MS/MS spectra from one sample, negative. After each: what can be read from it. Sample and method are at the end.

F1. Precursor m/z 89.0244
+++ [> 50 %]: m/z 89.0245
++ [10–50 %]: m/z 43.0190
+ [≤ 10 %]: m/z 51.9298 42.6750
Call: Ion formula C3H5O3-; adduct and structure open. This scan alone may not settle the call. Estimated probability 0.98. Observed at 692 s. Energy setting: 77.
Fragment ions: m/z 89.0245 C3H5O3- precursor; m/z 43.0190 C2H3O-

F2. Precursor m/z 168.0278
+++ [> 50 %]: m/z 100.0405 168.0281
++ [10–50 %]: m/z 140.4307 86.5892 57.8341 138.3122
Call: Reads as salt cluster ion (C5H7NO4Na-). This scan alone may not settle the call. Estimated probability 0.92. Observed at 693 s. Energy setting: 77.

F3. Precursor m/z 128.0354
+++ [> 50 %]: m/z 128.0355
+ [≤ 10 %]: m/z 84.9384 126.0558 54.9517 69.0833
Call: Ion formula C5H6NO3-; adduct and structure open. May be an in-source fragment. Observed at 694 s. Energy setting: 77.

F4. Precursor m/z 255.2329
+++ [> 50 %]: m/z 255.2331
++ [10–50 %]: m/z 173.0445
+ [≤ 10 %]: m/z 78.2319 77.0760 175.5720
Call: Ion formula C16H31O2-; adduct and structure open. This scan alone may not settle the call. Observed at 694 s. Energy setting: 77.

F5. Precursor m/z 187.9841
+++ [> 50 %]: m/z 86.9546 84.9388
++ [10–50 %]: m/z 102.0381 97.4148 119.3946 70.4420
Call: Reads as inorganic or metal-containing ion. Estimated probability 0.80. Observed at 694 s. Energy setting: 77.

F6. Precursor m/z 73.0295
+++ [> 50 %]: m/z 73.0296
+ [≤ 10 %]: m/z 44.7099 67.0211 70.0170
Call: Best ion formula, uncertain: C3H5O2-. This scan alone may not settle the call. Observed at 695 s. Energy setting: 77.

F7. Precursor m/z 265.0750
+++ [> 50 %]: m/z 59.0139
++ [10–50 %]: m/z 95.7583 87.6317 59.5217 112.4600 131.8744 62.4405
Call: Best ion formula, uncertain: C10H17O6S-. This scan alone may not settle the call. Some main peaks are unassigned, so the spectrum may be mixed. Observed at 696 s. Energy setting: 77.

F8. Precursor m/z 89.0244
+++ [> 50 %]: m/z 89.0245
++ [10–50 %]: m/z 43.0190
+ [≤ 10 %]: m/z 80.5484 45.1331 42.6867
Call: Ion formula C3H5O3-; adduct and structure open. This scan alone may not settle the call. Estimated probability 0.98. Observed at 696 s. Energy setting: 77.
Fragment ions: m/z 89.0245 C3H5O3- precursor; m/z 43.0190 C2H3O-

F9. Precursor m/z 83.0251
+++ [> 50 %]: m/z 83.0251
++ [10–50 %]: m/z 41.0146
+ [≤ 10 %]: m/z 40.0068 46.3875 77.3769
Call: Ion C3H3N2O-, likely [M-H]- of C3H4N2O; structure open. Estimated probability 0.98. Observed at 697 s. Energy setting: 77.
Possible structures for C3H4N2O [M-H]- (probability): 0.45 N-cyanoacetamide, CC(=O)NC#N; 0.55 something else

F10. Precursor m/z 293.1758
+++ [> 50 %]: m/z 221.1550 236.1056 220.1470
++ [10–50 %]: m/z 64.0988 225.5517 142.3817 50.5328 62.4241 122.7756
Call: Ion C17H25O4-, likely [M-H]- of C17H26O4; structure open. Estimated probability 0.98. Observed at 697 s. Energy setting: 77.
Possible structures for C17H26O4 [M-H]- (probability): 0.36 CC(C)(C)C1=CC(O)(CCC(=O)O)C=C(C(C)(C)C)C1=O; 0.04 CCOC(=O)C1=CC(O)(C(C)(C)C)C(=O)C(C(C)(C)C)=C1; 0.04 (3,5-ditert-butyl-4-hydroxyphenyl) 3-hydroxypropanoate, CC(C)(C)c1cc(OC(=O)CCO)cc(C(C)(C)C)c1O; 0.56 something else
Fragment ions: m/z 236.1056 C13H16O4-•; m/z 221.1550 C14H21O2-; m/z 220.1470 C14H20O2-•

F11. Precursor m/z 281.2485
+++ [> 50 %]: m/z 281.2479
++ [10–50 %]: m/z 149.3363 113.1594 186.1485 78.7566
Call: Ion formula C18H33O2-; adduct and structure open. This scan alone may not settle the call. Observed at 697 s. Energy setting: 77.

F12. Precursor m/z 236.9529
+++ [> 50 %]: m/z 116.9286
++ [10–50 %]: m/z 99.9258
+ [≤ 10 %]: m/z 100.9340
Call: Reads as inorganic or metal-containing ion. This scan alone may not settle the call. Estimated probability 0.78. Observed at 697 s. Energy setting: 77.

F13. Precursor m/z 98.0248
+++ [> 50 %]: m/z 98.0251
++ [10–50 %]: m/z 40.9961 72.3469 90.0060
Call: Ion formula C4H4NO2-; adduct and structure open. This scan alone may not settle the call. Observed at 697 s. Energy setting: 77.

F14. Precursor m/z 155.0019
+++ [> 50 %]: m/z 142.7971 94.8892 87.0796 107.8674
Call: Best ion formula, uncertain: C3H7O5S-. This scan alone may not settle the call. Some main peaks are unassigned, so the spectrum may be mixed. Observed at 699 s. Energy setting: 77.

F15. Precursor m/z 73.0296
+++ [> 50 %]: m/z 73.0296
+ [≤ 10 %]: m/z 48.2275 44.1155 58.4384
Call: Best ion formula, uncertain: C3H5O2-. This scan alone may not settle the call. Observed at 699 s. Energy setting: 77.

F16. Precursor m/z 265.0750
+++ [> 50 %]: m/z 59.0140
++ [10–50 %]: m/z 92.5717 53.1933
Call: Ion formula C10H17O6S-; adduct and structure open. This scan alone may not settle the call. Estimated probability 0.92. Observed at 699 s. Energy setting: 77.
Fragment ions: m/z 59.0140 C2H3O2-

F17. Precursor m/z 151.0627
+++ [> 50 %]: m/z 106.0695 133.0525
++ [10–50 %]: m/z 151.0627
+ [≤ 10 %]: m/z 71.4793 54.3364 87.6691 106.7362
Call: Best ion formula, uncertain: C6H7N4O-. This scan alone may not settle the call. Some main peaks are unassigned, so the spectrum may be mixed. Observed at 700 s. Energy setting: 77.

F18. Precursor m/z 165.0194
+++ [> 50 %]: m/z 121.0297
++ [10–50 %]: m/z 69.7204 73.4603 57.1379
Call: Ion C8H5O4-, likely [M-H]- of C8H6O4; structure open. This scan alone may not settle the call. Estimated probability 0.86. Observed at 700 s. Energy setting: 77.
Fragment ions: m/z 121.0297 C7H5O2-

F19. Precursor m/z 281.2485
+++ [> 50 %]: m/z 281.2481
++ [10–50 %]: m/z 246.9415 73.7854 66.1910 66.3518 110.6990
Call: Ion formula C18H33O2-; adduct and structure open. This scan alone may not settle the call. Observed at 701 s. Energy setting: 77.

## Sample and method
Source: Escherichia coli
Acquired on: Thermo Orbitrap Exploris 240
Treatment: untreated growth control
Strain: clinical isolate
Material: bacterial cell pellet
Time: 4 h
Project: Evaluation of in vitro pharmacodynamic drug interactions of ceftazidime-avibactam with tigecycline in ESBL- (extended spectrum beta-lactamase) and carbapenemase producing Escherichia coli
